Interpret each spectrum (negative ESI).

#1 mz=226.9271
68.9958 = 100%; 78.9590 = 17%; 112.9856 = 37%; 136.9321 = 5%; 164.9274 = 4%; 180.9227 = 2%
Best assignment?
Reads as inorganic or metal-containing ion. (p = 0.80) The spectrum may be mixed. RT = 0.1 min Energy setting: 60.

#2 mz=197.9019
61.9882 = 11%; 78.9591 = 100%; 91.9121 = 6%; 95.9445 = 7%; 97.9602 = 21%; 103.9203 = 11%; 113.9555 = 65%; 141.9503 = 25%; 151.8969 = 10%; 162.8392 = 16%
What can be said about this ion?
Reads as inorganic or metal-containing ion. (p = 0.80) The spectrum may be mixed. RT = 0.2 min Energy setting: 60.

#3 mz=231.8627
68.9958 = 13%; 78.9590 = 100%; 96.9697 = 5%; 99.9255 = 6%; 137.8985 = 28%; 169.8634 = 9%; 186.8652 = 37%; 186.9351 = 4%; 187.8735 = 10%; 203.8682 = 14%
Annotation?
Reads as inorganic or metal-containing ion. (p = 0.80) The spectrum may be mixed. RT = 0.3 min Energy setting: 60.

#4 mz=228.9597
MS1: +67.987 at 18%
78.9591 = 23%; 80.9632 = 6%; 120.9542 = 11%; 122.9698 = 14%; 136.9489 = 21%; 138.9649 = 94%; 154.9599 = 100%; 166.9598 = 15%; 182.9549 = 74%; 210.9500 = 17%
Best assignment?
Reads as inorganic or metal-containing ion. (p = 0.80). RT = 0.4 min Energy setting: 60.

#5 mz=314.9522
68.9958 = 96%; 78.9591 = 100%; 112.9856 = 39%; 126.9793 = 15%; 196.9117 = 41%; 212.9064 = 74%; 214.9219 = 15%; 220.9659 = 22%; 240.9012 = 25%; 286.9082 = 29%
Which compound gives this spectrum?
Reads as inorganic or metal-containing ion. (p = 0.65) The spectrum may be mixed. RT = 0.4 min Energy setting: 60.

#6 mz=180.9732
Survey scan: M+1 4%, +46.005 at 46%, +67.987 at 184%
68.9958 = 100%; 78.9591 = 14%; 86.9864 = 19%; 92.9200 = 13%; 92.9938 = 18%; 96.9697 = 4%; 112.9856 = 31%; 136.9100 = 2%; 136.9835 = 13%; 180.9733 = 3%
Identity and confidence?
[M-H+HCOONa]- of C2HF3O2, probably Trifluoroacetic acid, O=C(O)C(F)(F)F. Another ion of the same compound would help confirm this. (p = 0.74). RT = 0.4 min Energy setting: 60.
Annotated peaks: 68.9958 CF3-; 86.9864 CHFNaO2- (loss of C2F2O2); 112.9856 C2F3O2- (loss of CHNaO2); 136.9835 C2HF3NaO2- (loss of CO2); 180.9733 precursor

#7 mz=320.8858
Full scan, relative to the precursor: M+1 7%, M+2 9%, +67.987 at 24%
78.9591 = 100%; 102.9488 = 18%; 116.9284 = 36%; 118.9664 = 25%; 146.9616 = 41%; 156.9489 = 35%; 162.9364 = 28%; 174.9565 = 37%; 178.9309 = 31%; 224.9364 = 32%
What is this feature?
Reads as inorganic or metal-containing ion. (p = 0.65). RT = 0.4 min Energy setting: 60.

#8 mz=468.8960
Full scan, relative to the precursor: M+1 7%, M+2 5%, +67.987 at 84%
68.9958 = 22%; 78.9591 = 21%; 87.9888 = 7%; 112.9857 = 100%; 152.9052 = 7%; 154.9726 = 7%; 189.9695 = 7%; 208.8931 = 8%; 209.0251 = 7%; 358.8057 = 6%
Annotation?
Reads as inorganic or metal-containing ion. (p = 0.65). RT = 0.5 min Energy setting: 60.

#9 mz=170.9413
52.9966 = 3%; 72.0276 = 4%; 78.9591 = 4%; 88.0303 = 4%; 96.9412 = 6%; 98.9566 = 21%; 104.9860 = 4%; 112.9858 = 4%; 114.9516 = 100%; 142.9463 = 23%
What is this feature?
Reads as inorganic or metal-containing ion. (p = 0.80). RT = 0.6 min Energy setting: 60.

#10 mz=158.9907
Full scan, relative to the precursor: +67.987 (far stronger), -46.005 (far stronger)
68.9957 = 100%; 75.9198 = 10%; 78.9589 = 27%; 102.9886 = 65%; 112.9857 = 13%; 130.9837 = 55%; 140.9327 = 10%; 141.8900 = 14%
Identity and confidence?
Best ion formula, uncertain: C3H2F3O4-. Some main peaks are unassigned, so the spectrum may be mixed. RT = 0.7 min Energy setting: 60.

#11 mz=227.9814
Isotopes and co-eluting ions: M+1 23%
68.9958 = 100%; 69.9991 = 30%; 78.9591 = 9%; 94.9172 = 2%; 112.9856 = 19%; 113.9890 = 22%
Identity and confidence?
Best ion formula, uncertain: C4HF6O4-. What was isolated is the M+1 isotope of that ion. (p = 0.83). RT = 0.7 min Energy setting: 60.

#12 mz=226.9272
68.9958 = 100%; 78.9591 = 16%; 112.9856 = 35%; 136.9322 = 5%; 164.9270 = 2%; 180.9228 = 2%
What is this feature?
Reads as inorganic or metal-containing ion. (p = 0.80) The spectrum may be mixed. RT = 0.9 min Energy setting: 60.

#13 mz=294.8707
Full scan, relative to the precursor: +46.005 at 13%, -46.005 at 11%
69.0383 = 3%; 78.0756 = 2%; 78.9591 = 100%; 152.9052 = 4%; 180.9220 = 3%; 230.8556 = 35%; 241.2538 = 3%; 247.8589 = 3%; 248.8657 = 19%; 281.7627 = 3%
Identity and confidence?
Reads as inorganic or metal-containing ion. (p = 0.80). RT = 1.0 min Energy setting: 60.

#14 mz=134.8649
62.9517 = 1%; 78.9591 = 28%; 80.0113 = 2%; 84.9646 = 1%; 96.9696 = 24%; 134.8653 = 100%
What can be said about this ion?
Reads as inorganic or metal-containing ion. (p = 0.65). RT = 1.1 min Energy setting: 60.

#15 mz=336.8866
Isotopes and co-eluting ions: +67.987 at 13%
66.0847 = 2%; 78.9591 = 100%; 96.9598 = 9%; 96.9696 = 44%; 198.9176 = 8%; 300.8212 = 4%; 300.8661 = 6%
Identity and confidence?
Reads as inorganic or metal-containing ion. (p = 0.80). RT = 1.2 min Energy setting: 60.

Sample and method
Mass spectrometer: Thermo Q Exactive Orbitrap
Study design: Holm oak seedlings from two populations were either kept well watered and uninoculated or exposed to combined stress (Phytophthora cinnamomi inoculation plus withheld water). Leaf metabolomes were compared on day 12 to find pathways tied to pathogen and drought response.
Material: salicylic acid, abscisic acid, jasmonic acid, hydroxytyrosol mix
Run type: standard
Method: negative mode
Sample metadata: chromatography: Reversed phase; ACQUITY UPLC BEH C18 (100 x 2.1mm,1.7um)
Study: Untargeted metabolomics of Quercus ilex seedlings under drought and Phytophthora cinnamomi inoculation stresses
